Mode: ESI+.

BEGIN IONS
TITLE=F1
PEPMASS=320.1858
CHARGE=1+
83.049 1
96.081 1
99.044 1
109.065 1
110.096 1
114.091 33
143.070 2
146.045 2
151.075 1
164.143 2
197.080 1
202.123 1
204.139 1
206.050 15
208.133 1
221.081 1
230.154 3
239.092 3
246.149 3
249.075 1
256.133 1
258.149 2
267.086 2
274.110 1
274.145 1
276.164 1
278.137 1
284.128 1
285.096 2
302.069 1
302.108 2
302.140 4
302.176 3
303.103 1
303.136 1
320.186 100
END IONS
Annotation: Best ion formula, uncertain: C18H26NO4+. Elutes at 159 s.
Peak formulas, by exact mass: 114.091: C6H12NO+ | 143.070: C7H11O3+ loss of C11H15NO | 146.045: C5H8NO4+ loss of C13H18 | 164.143: C11H18N+ loss of C7H8O4 | 230.154: C15H20NO+ loss of C3H6O3 | 246.149: C15H20NO2+ loss of C3H6O2 | 258.149: C16H20NO2+ loss of C2H6O2 | 320.186: precursor

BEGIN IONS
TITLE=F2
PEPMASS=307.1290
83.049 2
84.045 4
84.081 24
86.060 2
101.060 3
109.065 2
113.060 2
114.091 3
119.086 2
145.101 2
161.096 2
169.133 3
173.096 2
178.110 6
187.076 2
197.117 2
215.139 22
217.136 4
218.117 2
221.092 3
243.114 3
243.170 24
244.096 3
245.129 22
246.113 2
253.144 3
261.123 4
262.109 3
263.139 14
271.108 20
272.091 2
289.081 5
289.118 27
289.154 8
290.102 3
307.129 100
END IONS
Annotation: Best ion formula, uncertain: C15H19N2O5+. May be an in-source fragment. Elutes at 159 s.
Peak formulas, by exact mass: 83.049: C5H7O+ | 84.045: C4H6NO+ | 84.081: C5H10N+ | 86.060: C4H8NO+ | 101.060: C5H9O2+ | 109.065: C7H9O+ loss of C8H10N2O4 | 113.060: C6H9O2+ loss of C9H10N2O3 | 114.091: C6H12NO+ loss of C9H7NO4 | 119.086: C9H11+ loss of C6H8N2O5 | 145.101: C11H13+ loss of C4H6N2O5 | 161.096: C11H13O+ loss of C4H6N2O4 | 173.096: C12H13O+ loss of C3H6N2O4 | 178.110: C10H14N2O+• | 187.076: C12H11O2+ loss of C3H8N2O3 | 197.117: C11H17O3+ loss of C4H2N2O2 | 218.117: C13H16NO2+ loss of C2H3NO3 | 221.092: C11H13N2O3+ loss of C4H6O2 | 243.114: C14H15N2O2+ loss of CH2O2 + H2O | 244.096: C14H14NO3+ loss of CH5NO2 | 245.129: C14H17N2O2+ loss of CH2O3 | 246.113: C14H16NO3+ loss of CH3NO2 | 261.123: C14H17N2O3+ loss of CH2O2 | 263.139: C14H19N2O3+ loss of CO2 | 271.108: C15H15N2O3+ loss of 2 H2O | 272.091: C15H14NO4+ loss of H2O + NH3 | 289.118: C15H17N2O4+ loss of H2O | 290.102: C15H16NO5+ loss of NH3 | 307.129: precursor

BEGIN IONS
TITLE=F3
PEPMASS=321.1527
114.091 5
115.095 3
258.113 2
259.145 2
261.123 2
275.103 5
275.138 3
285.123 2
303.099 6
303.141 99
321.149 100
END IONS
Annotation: Mass differences fit H2O to 303.141. Low-mass fragments fit 114.091 C6H12NO+. Tentative formulas, best first: C18H25O3S+ (score 0.13, explains 36%). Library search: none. Elutes at 160 s.

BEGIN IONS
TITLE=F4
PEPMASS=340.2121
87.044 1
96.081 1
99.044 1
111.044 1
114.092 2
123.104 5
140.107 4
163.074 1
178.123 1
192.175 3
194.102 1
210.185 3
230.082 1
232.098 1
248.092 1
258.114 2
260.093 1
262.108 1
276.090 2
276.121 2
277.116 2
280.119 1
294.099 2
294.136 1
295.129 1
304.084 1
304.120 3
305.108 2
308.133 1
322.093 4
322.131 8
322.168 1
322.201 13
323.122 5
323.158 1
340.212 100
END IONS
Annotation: Best ion formula, uncertain: C18H30NO5+. Elutes at 163 s.

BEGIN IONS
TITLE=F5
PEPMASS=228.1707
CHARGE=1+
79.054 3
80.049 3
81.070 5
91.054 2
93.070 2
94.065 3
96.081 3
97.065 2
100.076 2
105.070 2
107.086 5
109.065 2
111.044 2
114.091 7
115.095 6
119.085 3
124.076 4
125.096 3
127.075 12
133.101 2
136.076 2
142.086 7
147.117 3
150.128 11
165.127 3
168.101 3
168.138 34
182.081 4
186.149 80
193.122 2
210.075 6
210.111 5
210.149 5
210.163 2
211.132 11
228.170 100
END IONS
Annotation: Best ion formula, uncertain: C11H22N3O2+. Elutes at 164 s.
Peak formulas, by exact mass: 79.054: C6H7+ loss of C5H15N3O2 | 81.070: C6H9+ loss of C5H13N3O2 | 107.086: C8H11+ loss of C3H11N3O2 | 114.091: C6H12NO+ loss of C5H10N2O | 124.076: C7H10NO+ loss of C4H12N2O | 125.096: C8H13O+ loss of C3H9N3O | 127.075: C7H11O2+ loss of C4H11N3 | 142.086: C7H12NO2+ loss of C4H10N2 | 150.128: C10H16N+ loss of CH6N2O2 | 168.138: C10H18NO+ loss of CH4N2O | 186.149: C10H20NO2+ loss of CH2N2 | 228.170: precursor

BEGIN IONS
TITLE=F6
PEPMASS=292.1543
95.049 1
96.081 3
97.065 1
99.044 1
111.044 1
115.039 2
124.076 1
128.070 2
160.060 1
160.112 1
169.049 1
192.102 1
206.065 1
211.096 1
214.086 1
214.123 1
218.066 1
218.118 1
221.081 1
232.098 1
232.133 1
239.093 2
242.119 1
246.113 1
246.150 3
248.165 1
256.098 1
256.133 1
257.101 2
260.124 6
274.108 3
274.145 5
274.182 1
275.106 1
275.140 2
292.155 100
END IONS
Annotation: Composition C16H22NO4+; not identified further. Elutes at 164 s.
Peak formulas, by exact mass: 95.049: C6H7O+ loss of C10H15NO3 | 96.081: C6H10N+ loss of C10H12O4 | 97.065: C6H9O+ loss of C10H13NO3 | 99.044: C5H7O2+ loss of C11H15NO2 | 111.044: C6H7O2+ loss of C10H15NO2 | 115.039: C5H7O3+ loss of C11H15NO | 124.076: C7H10NO+ loss of C9H12O3 | 128.070: C6H10NO2+ loss of C10H12O2 | 160.060: C6H10NO4+ loss of C10H12 | 160.112: C11H14N+ loss of C5H8O4 | 169.049: C8H9O4+ loss of C8H13N | 192.102: C11H14NO2+ loss of C5H8O2 | 211.096: C11H15O4+ loss of C5H7N | 214.086: C13H12NO2+ loss of C3H10O2 | 214.123: C14H16NO+ loss of C2H6O3 | 218.118: C13H16NO2+ loss of C3H6O2 | 221.081: C12H13O4+ loss of C4H9N | 232.098: C13H14NO3+ loss of C3H8O | 232.133: C14H18NO2+ loss of C2H4O2 | 246.113: C14H16NO3+ loss of C2H6O | 246.150: C15H20NO2+ loss of CH2O2 | 248.165: C15H22NO2+ loss of CO2 | 256.133: C16H18NO2+ loss of 2 H2O | 292.155: precursor

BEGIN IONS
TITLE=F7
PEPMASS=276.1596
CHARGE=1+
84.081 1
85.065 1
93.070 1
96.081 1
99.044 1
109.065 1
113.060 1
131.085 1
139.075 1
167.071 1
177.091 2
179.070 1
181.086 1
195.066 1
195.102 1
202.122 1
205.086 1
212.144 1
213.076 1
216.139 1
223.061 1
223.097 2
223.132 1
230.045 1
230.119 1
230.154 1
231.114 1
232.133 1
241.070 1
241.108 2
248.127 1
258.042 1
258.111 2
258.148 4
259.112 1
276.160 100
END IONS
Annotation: Best ion formula, uncertain: C16H22NO3+. Elutes at 165 s.
Peak formulas, by exact mass: 84.081: C5H10N+ loss of C11H12O3 | 85.065: C5H9O+ loss of C11H13NO2 | 93.070: C7H9+ loss of C9H13NO3 | 96.081: C6H10N+ loss of C10H12O3 | 99.044: C5H7O2+ loss of C11H15NO | 109.065: C7H9O+ loss of C9H13NO2 | 113.060: C6H9O2+ loss of C10H13NO | 131.085: C10H11+ loss of C6H11NO3 | 139.075: C8H11O2+ loss of C8H11NO | 167.071: C9H11O3+ loss of C7H11N | 177.091: C11H13O2+ loss of C5H9NO | 179.070: C10H11O3+ loss of C6H11N | 181.086: C10H13O3+ loss of C6H9N | 195.102: C11H15O3+ loss of C5H7N | 202.122: C13H16NO+ loss of C3H6O2 | 205.086: C12H13O3+ loss of C4H9N | 212.144: C15H18N+ loss of CH2O2 + H2O | 216.139: C14H18NO+ loss of C2H4O2 | 223.132: C13H19O3+ loss of C3H3N | 230.119: C14H16NO2+ loss of C2H6O | 230.154: C15H20NO+ loss of CH2O2 | 232.133: C14H18NO2+ loss of C2H4O | 248.127: C14H18NO3+ loss of C2H4 | 258.148: C16H20NO2+ loss of H2O | 276.160: precursor

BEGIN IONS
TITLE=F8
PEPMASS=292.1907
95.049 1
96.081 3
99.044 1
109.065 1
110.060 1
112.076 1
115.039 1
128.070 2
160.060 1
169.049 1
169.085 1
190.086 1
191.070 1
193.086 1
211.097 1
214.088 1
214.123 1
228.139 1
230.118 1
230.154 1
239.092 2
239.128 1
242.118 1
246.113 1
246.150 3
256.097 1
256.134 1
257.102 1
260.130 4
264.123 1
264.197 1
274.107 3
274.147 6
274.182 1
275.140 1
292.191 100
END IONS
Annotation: Best ion formula, uncertain: C17H26NO3+. Elutes at 165 s.

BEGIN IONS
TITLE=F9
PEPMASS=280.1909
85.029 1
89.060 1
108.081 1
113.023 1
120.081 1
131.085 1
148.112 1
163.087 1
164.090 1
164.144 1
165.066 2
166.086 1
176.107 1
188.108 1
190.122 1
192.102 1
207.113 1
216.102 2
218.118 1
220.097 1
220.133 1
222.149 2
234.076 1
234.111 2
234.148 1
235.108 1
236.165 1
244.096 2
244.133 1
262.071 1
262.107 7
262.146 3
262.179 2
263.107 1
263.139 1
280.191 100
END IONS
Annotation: Best ion formula, uncertain: C16H26NO3+. This scan alone may not settle the call. Elutes at 165 s.

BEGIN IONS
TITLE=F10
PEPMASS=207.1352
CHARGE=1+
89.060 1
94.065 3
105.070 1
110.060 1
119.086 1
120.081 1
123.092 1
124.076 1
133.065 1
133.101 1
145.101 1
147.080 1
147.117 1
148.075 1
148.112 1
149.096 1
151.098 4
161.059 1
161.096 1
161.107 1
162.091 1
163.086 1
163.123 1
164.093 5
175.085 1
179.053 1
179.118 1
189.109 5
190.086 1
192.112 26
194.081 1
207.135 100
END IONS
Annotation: Best ion formula, uncertain: C9H15N6+. Elutes at 165 s.
Peak formulas, by exact mass: 94.065: C6H8N+ loss of C3H7N5 | 151.098: C7H11N4+ loss of C2H4N2 | 164.093: C7H10N5+ loss of C2H5N | 192.112: C8H12N6+• | 207.135: precursor

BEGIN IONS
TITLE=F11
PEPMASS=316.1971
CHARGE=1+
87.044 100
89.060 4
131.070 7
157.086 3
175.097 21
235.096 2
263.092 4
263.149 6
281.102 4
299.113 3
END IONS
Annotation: Best ion formula, uncertain: C12H30NO8+. Elutes at 166 s.
Peak formulas, by exact mass: 87.044: C4H7O2+ | 89.060: C4H9O2+ | 131.070: C6H11O3+ loss of C6H19NO5 | 263.149: C12H23O6+ loss of 2 H2O + NH3

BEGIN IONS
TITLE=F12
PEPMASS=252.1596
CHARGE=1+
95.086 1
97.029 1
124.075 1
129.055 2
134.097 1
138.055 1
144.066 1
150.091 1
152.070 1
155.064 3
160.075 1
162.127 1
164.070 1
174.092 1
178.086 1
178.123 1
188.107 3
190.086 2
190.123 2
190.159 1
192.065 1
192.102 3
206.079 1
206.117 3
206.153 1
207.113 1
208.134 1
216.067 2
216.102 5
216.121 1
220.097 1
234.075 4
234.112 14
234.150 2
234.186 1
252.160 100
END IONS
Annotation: Best ion formula, uncertain: C14H22NO3+. Elutes at 167 s.

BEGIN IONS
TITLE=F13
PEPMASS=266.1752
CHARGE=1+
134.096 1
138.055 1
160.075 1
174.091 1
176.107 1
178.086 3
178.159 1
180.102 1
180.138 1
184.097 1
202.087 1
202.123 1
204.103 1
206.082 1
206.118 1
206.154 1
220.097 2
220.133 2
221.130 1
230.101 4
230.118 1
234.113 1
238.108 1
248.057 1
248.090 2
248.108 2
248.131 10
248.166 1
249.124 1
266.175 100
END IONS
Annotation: Best ion formula, uncertain: C15H24NO3+. Elutes at 168 s.

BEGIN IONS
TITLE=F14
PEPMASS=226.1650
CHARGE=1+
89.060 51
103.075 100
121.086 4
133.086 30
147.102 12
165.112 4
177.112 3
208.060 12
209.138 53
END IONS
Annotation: Likely COCCOCCOCCOCCO (C9H20O5, [M+NH4]+). Elutes at 169 s.
Peak formulas, by exact mass: 89.060: C4H9O2+ loss of C5H15NO3 | 103.075: C5H11O2+ loss of C4H13NO3 | 133.086: C6H13O3+ loss of C3H11NO2 | 147.102: C7H15O3+ loss of C2H9NO2 | 209.138: C9H21O5+ loss of NH3
Structure candidates for C9H20O5 [M+NH4]+, most likely first: COCCOCCOCCOCCO: 81% | none of these: 19%

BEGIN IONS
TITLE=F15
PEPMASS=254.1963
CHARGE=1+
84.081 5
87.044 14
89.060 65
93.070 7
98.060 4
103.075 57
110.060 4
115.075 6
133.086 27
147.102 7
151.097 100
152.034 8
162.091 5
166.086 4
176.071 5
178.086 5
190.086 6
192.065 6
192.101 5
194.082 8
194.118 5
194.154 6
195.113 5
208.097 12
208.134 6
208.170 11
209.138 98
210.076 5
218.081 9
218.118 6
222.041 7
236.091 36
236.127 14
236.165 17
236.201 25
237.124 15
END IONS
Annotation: Likely formula C11H24O5 ([M+NH4]+, ion C11H28NO5+). Elutes at 170 s.
Peak formulas, by exact mass: 87.044: C4H7O2+ loss of C7H21NO3 | 89.060: C4H9O2+ loss of C7H19NO3 | 93.070: C7H9+ loss of C4H19NO5 | 103.075: C5H11O2+ loss of C6H17NO3 | 115.075: C6H11O2+ loss of C5H17NO3 | 133.086: C6H13O3+ loss of C5H15NO2 | 151.097: C6H15O4+ loss of C5H13NO | 209.138: C9H21O5+ loss of C2H7N

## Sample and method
Source given for the study: environmental samples
Mass spectrometer: Q Exactive
Preparation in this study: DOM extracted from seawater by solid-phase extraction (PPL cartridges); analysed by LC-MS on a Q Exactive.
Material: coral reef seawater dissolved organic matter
Setting: coral reef
Extract: solid-phase extraction (PPL)
Method: Q Exactive LC-MS
Study: DOM - Curacao Coral Reef
Tags: DOM, Coral Reef, Curacao, non-targted Metabolomics
